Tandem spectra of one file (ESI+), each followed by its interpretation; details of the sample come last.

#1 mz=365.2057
180.103 <1.00> C10H14NO2+
240.123 <0.46> C12H18NO4+
162.090 <0.24> C10H12NO+
238.105 <0.11>
194.113 <0.11>
251.140 <0.10> C13H19N2O3+
305.183 <0.10>
159.117 <0.09> C12H15+
144.084 <0.09>
147.080 <0.09> C10H11O+
258.198 <0.09>
130.069 <0.08>
245.163 <0.08>
126.091 <0.08> C7H12NO+
Result: Tentative composition C19H29N2O5+. A better scan would help confirm this. RT = 5.3 min

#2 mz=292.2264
292.226 <1.00> C18H30NO2+ (precursor)
274.216 <0.68> C18H28NO+
246.221 <0.15> C17H28N+
275.219 <0.13>
120.082 <0.11>
163.135 <0.11> C11H17N+•
176.142 <0.08> C12H18N+
107.074 <0.07>
247.225 <0.05>
121.087 <0.03>
164.142 <0.03>
190.156 <0.03>
134.098 <0.02>
204.169 <0.02>
Result: C18H30NO2+; most likely C18H29NO2 as [M+H]+. No structure assigned. A better scan would help confirm this. RT = 5.3 min

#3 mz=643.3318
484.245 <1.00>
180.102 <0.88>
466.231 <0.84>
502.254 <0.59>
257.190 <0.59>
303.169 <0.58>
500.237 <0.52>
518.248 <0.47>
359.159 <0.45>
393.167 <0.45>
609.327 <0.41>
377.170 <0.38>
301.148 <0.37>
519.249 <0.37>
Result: Tentative formulas, best first: C33H47N4O9+ (score 0.16, explains 100%). RT = 5.3 min

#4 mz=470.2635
180.101 <1.00> C10H14NO2+
345.181 <0.23> C19H25N2O4+
347.160 <0.14> C18H23N2O5+
470.269 <0.12> C26H36N3O5+ (precursor)
168.102 <0.11> C9H14NO2+
468.303 <0.11>
303.167 <0.11>
157.063 <0.08>
141.065 <0.08>
181.106 <0.06>
345.140 <0.06>
156.077 <0.06> C6H10N3O2+
126.093 <0.06>
346.152 <0.06>
Result: Tentative composition C26H36N3O5+. A better scan would help confirm this. RT = 5.4 min

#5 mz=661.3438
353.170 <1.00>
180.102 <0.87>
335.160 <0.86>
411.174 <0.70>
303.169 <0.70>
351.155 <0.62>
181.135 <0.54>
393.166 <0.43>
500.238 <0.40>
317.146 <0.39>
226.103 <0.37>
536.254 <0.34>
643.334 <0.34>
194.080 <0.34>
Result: Neutral losses: H2O to 643.334. Tentative formulas, best first: C33H49N4O10+ (score 0.16, explains 95%); C36H50N2NaO8+ (score 0.09, explains 95%). RT = 5.4 min

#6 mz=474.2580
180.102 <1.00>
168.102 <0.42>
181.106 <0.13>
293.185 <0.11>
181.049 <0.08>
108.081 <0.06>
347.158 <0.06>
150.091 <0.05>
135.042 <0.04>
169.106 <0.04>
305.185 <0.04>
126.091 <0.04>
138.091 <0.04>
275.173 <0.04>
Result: Small ions: 108.081 C7H10N+. Tentative formulas, best first: C25H36N3O6+ (score 0.22, explains 83%). RT = 5.4 min

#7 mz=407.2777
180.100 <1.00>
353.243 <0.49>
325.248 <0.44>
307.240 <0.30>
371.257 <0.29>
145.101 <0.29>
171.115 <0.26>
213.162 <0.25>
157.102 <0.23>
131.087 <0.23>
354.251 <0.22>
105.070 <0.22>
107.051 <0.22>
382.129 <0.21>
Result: Neutral losses: 2 H2O to 371.257. Small ions: 157.102 C12H13+, 145.101 C11H13+, 105.070 C8H9+. RT = 5.4 min

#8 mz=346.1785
246.127 <1.00> C18H16N+
346.179 <0.60> C23H24NO2+ (precursor)
247.130 <0.23>
180.133 <0.04>
303.170 <0.04>
275.171 <0.04>
286.145 <0.04>
162.089 <0.04>
147.113 <0.04>
198.091 <0.03>
207.115 <0.03>
105.068 <0.03>
167.073 <0.03>
186.089 <0.03>
Result: Tentative composition C23H24NO2+. A better scan would help confirm this. RT = 5.5 min

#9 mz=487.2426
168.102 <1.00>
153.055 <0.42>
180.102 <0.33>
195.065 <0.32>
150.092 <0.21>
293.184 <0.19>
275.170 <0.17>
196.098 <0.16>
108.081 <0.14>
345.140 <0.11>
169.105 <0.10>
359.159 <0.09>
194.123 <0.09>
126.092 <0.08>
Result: Small ions: 153.055 C8H9O3+, 150.092 C9H12NO+, 126.092 C7H12NO+, 108.081 C7H10N+. RT = 5.5 min

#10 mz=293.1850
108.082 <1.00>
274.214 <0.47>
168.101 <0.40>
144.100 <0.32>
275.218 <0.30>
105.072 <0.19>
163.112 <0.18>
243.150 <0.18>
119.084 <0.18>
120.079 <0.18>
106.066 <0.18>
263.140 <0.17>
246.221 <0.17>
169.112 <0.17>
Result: Tentative composition C16H25N2O3+. May be an in-source fragment. RT = 5.5 min

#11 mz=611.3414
180.102 <1.00> C10H14NO2+
303.168 <0.53>
468.246 <0.41> C26H34N3O5+
593.332 <0.34> C33H45N4O6+
611.341 <0.24> C33H47N4O7+ (precursor)
469.245 <0.19> C25H33N4O5+
470.260 <0.17>
304.173 <0.16>
343.167 <0.16>
609.326 <0.16>
181.102 <0.15> C14H13+
486.259 <0.15> C26H36N3O6+
301.154 <0.15> C17H21N2O3+
484.243 <0.15> C26H34N3O6+
Result: C33H47N4O7+; most likely C33H46N4O7 as [M+H]+. No structure assigned. RT = 5.5 min

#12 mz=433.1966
180.101 <1.00> C10H14NO2+
266.101 <0.46> C13H16NO5+
414.338 <0.37>
273.220 <0.36> C19H29O+
166.087 <0.34> C9H12NO2+
206.081 <0.30> C11H12NO3+
160.077 <0.26>
255.211 <0.23> C19H27+
388.175 <0.23> C21H26NO6+
120.080 <0.22> C8H10N+
294.098 <0.22> C14H16NO6+
288.155 <0.21>
168.102 <0.20> C9H14NO2+
107.046 <0.18>
Result: Tentative composition C22H29N2O7+. RT = 5.5 min.
Structure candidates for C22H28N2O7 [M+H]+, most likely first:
  CCOC(=O)c1c(C)[nH]c(C(=O)COC(=O)C(C)N2C(=O)C3CCCCC3C2=O)c1C: 10%
  something else: 90%

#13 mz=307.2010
182.118 <1.00> C10H16NO2+
122.097 <0.56> C8H12N+
247.179 <0.16> C15H23N2O+
164.107 <0.15> C10H14NO+
183.120 <0.08>
123.101 <0.05>
126.092 <0.04> C7H12NO+
180.103 <0.04>
136.113 <0.04>
108.081 <0.03>
248.182 <0.02>
119.086 <0.02>
220.132 <0.02>
109.090 <0.02>
Result: Tentative composition C17H27N2O3+. RT = 5.5 min

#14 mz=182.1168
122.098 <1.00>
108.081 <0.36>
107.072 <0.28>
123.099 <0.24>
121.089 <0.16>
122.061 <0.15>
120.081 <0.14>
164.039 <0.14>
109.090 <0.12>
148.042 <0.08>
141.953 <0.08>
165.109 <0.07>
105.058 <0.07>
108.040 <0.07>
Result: Composition C10H16NO2+; not identified further. RT = 5.5 min

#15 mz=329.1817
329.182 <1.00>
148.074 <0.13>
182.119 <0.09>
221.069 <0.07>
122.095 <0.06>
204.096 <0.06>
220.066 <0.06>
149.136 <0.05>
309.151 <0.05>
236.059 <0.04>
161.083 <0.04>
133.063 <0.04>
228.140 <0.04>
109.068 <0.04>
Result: No confident match or formula. RT = 5.5 min

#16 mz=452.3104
452.310 <1.00> C24H42N3O5+ (precursor)
110.072 <0.55> C5H8N3+
156.077 <0.44> C6H10N3O2+
406.307 <0.26> C23H40N3O3+
180.101 <0.20> C10H14NO2+
325.153 <0.15>
407.305 <0.11>
431.336 <0.09>
326.155 <0.07>
329.145 <0.07>
254.113 <0.07> C11H16N3O4+
157.078 <0.07>
133.104 <0.07>
166.084 <0.06>
Result: C24H42N3O5+; most likely C24H41N3O5 as [M+H]+. No structure assigned. RT = 5.6 min.
Structure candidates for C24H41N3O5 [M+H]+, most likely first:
  O=C(O)CCCCCCCCCCCCCCCCC(=O)NC(Cc1cnc[nH]1)C(=O)O (in silico): 11%
  something else: 89%

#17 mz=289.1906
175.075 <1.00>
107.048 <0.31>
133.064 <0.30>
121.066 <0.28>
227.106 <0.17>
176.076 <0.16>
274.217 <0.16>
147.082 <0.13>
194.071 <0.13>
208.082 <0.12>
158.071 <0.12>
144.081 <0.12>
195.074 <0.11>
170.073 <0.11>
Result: C17H25N2O2+; most likely C17H24N2O2 as [M+H]+. No structure assigned. RT = 5.6 min

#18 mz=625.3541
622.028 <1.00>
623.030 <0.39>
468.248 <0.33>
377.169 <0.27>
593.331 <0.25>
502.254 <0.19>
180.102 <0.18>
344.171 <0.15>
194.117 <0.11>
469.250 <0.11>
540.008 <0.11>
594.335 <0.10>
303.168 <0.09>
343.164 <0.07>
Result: Tentative composition C34H49N4O7+. A better scan would help confirm this. RT = 5.6 min

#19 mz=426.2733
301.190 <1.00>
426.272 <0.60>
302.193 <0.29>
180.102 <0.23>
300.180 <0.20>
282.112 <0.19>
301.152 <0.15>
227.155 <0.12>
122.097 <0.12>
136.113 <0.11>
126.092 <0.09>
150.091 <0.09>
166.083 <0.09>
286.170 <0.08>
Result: Small ions: 126.092 C7H12NO+, 122.097 C8H12N+. RT = 5.6 min

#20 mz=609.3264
180.102 <1.00> C10H14NO2+
303.170 <0.46> C17H23N2O3+
319.163 <0.22> C17H23N2O4+
486.257 <0.18>
317.150 <0.13> C17H21N2O4+
304.172 <0.11>
361.175 <0.11> C19H25N2O5+
181.105 <0.10>
307.201 <0.09> C17H27N2O3+
287.138 <0.08> C16H19N2O3+
182.116 <0.07>
301.155 <0.07> C17H21N2O3+
468.245 <0.06>
305.182 <0.05> C12H25N4O5+
Result: C33H45N4O7+; most likely C33H44N4O7 as [M+H]+. No structure assigned. RT = 5.7 min.
Structure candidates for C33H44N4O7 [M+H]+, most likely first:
  CCC1=C(C)C(Cc2[nH]c(Cc3[nH]c(CC4NC(=O)C(C)=C4CCO)c(C)c3CCC(=O)O)c(CCC(=O)O)c2C)NC1=O: 30%
  CC=C1C(=O)NC(Cc2[nH]c(Cc3[nH]c(=CC4NC(=O)C(C)C4CC)c(=CO)c3CCC(=O)O)c(CCC(=O)O)c2C)C1C: 4%
  CCC1C(=O)NC(Cc2[nH]c(Cc3[nH]c(C=C4NC(=O)C(C)C4CC)c(C)c3CCC(=O)O)c(CCC(=O)O)c2C)C1=CO: 4%
  something else: 62%

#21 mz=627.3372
303.169 <1.00> C17H23N2O3+
468.248 <0.97> C26H34N3O5+
593.331 <0.90>
180.101 <0.75> C10H14NO2+
321.179 <0.53>
344.172 <0.52> C16H26NO7+
377.169 <0.50> C19H25N2O6+
166.086 <0.43> C9H12NO2+
502.252 <0.42> C26H36N3O7+
594.337 <0.41>
469.252 <0.38>
359.157 <0.38>
184.097 <0.35> C9H14NO3+
168.101 <0.32>
Result: C33H47N4O8+; most likely C33H46N4O8 as [M+H]+. No structure assigned. Class: Tetrapyrroles and derivatives. RT = 5.7 min

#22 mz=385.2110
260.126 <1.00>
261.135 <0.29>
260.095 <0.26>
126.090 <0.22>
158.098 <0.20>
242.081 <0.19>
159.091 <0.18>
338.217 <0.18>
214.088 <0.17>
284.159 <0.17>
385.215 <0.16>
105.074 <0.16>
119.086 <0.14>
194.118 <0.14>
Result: Tentative composition C22H29N2O4+. A better scan would help confirm this. RT = 5.7 min

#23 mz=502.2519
345.144 <1.00> C18H21N2O5+
180.102 <0.51> C10H14NO2+
347.159 <0.30> C18H23N2O5+
346.147 <0.21>
166.088 <0.20>
135.117 <0.17> C10H15+
168.102 <0.15> C9H14NO2+
484.241 <0.14> C26H34N3O6+
126.093 <0.14>
210.111 <0.14>
359.159 <0.14> C19H23N2O5+
332.132 <0.13>
105.071 <0.12> C8H9+
334.142 <0.12> C18H22O6+•
Result: Tentative composition C26H36N3O7+. A better scan would help confirm this. RT = 5.8 min

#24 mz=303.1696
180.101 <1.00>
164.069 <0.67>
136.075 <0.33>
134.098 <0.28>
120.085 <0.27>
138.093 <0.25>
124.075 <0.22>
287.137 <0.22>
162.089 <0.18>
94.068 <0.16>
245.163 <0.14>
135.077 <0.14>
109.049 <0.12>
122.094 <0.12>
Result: C17H23N2O3+; most likely C17H22N2O3 as [M+H]+. No structure assigned. RT = 5.8 min

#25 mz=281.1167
133.064 <1.00> C9H9O+
105.070 <0.23> C8H9+
134.067 <0.13>
245.089 <0.12>
167.030 <0.12>
191.107 <0.11>
217.105 <0.11>
246.099 <0.11>
247.079 <0.11>
149.062 <0.10>
169.068 <0.10>
248.090 <0.10>
220.095 <0.09>
235.111 <0.09> C17H15O+
Result: C18H17O3+; most likely C18H16O3 as [M+H]+. No structure assigned. RT = 5.8 min.
Structure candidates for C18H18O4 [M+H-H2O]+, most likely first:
  Enterolactone, O=C1OCC(Cc2cccc(O)c2)C1Cc1cccc(O)c1: 10%
  something else: 90%

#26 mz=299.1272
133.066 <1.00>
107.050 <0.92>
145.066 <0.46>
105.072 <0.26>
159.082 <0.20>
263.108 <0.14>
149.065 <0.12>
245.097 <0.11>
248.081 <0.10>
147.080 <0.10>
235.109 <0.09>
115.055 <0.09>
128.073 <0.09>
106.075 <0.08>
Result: Composition C18H19O4+; not identified further. A better scan would help confirm this. RT = 5.8 min

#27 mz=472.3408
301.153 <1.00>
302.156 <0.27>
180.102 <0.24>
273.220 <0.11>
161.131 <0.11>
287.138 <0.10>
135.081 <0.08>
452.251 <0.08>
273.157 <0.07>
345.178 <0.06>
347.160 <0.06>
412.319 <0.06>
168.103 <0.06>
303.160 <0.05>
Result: Composition C29H46NO4+; not identified further. A better scan would help confirm this. Some main peaks are unassigned, so the spectrum may be mixed. RT = 5.8 min

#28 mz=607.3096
180.102 <1.00> C10H14NO2+
303.169 <0.44> C17H23N2O3+
464.217 <0.17> C26H30N3O5+
589.298 <0.12>
317.148 <0.11> C17H21N2O4+
465.223 <0.11> C26H31N3O5+•
304.173 <0.10>
181.105 <0.08>
299.137 <0.07>
466.228 <0.07>
124.076 <0.07> C7H10NO+
484.241 <0.07>
287.139 <0.07> C16H19N2O3+
301.153 <0.07>
Result: C33H43N4O7+; most likely C33H42N4O7 as [M+H]+. No structure assigned. Class: Tetrapyrroles and derivatives. A better scan would help confirm this. RT = 5.9 min

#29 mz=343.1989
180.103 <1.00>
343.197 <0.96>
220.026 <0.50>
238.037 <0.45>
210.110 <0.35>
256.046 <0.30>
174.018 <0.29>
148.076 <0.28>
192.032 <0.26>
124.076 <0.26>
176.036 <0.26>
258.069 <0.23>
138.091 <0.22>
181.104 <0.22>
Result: Tentative composition C18H28N2NaO3+. This ion alone may not settle the call. RT = 5.9 min

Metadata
Species: Homo sapiens
Acquired on: maXis
Method: aqueous extract, maXis
Material: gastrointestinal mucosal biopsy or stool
Title: Human dataset
